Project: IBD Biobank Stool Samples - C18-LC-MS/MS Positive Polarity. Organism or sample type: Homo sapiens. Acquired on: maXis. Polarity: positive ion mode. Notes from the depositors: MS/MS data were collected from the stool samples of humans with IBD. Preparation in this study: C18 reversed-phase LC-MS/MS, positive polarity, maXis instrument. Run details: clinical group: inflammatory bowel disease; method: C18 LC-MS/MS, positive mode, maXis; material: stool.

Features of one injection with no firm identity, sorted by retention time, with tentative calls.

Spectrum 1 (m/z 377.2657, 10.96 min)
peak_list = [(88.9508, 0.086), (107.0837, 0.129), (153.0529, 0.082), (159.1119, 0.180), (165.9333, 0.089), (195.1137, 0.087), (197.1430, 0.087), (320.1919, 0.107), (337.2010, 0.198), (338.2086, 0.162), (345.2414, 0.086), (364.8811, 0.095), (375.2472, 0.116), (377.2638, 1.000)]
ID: Ion formula C21H38NaO4+; adduct and structure open. This ion alone may not settle the call.

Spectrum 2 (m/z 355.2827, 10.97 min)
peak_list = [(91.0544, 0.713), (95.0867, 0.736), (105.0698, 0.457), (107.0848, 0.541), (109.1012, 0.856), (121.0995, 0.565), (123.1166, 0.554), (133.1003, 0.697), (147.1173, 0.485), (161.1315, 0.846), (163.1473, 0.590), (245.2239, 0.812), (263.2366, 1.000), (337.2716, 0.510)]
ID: C21H39O4+; most likely C21H38O4 as [M+H]+. No structure assigned.
Fragment ions: m/z 91.0544 C7H7+; m/z 105.0698 C8H9+; m/z 107.0848 C8H11+; m/z 109.1012 C8H13+; m/z 121.0995 C9H13+; m/z 123.1166 C9H15+; m/z 133.1003 C10H13+; m/z 147.1173 C11H15+; m/z 161.1315 C12H17+; m/z 163.1473 C12H19+; m/z 245.2239 C18H29+; m/z 263.2366 C18H31O+; m/z 337.2716 C21H37O3+

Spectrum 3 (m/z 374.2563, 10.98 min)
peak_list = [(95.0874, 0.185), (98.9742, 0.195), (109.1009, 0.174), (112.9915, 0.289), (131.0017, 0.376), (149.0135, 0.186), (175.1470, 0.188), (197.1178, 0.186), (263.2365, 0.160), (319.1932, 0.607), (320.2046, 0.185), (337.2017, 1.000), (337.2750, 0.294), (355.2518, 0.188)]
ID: Small ions: 109.1009 C8H13+. No confident formula. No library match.

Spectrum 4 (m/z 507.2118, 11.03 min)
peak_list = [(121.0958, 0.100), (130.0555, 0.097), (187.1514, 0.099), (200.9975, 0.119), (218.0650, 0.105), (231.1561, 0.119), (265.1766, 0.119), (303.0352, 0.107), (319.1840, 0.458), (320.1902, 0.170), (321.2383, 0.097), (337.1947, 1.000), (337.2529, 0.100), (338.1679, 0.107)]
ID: Tentative composition C28H31N2O7+.
Fragment ions: m/z 121.0958 C4H13N2O2+; m/z 218.0650 C8H12NO6+; m/z 303.0352 C14H9NO7+•; m/z 337.1947 C26H25+

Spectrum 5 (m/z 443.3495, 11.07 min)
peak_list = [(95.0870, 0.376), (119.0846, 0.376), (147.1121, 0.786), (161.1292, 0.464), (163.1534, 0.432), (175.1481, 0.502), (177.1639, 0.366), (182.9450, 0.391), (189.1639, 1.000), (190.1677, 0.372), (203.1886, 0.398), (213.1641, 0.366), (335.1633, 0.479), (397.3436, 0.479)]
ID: Neutral losses: CH2O2 to 397.3436. Small ions: 163.1534 C6H19N4O+, 119.0846 C9H11+. Ranked ion formulas (unconfirmed): C24H47N2O5+ (66% of fragment height). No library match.

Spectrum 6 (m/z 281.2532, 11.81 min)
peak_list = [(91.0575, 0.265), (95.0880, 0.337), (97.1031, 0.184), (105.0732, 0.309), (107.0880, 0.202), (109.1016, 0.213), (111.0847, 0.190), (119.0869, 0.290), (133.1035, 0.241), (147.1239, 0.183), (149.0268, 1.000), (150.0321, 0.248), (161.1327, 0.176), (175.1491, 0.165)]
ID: No confident formula. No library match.

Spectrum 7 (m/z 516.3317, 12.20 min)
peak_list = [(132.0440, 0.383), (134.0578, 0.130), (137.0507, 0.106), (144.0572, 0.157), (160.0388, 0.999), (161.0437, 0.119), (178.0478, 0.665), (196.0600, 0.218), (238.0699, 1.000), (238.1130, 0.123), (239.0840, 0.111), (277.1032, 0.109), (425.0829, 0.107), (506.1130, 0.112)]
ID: Ranked ion formulas (unconfirmed): C27H50NO6S+ (78% of fragment height). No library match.

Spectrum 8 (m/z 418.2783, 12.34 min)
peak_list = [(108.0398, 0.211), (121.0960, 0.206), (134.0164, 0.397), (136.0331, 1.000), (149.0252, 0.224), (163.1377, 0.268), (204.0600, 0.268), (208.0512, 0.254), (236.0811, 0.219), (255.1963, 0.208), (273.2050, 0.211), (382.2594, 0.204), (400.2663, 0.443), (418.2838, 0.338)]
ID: Neutral losses: H2O to 400.2663. Small ions: 121.0960 C4H13N2O2+. No confident formula. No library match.
